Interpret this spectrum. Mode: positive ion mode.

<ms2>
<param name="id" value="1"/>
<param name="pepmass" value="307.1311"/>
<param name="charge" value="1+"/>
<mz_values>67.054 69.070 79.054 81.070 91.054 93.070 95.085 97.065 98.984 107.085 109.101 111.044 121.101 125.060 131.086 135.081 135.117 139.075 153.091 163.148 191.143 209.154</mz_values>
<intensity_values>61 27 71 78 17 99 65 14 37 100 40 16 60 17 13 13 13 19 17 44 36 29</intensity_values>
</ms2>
Best ion formula, uncertain: C15H24KO4+. This ion alone may not settle the call. Eluted at 362 s.

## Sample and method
Organism: Streptomyces coelicolor
MS platform: Orbitrap ID-X
Study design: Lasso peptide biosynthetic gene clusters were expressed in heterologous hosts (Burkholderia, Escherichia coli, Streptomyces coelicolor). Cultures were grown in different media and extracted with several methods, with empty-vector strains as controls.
This injection: method: Orbitrap ID-X LC-MS/MS; extract: butanol
Study: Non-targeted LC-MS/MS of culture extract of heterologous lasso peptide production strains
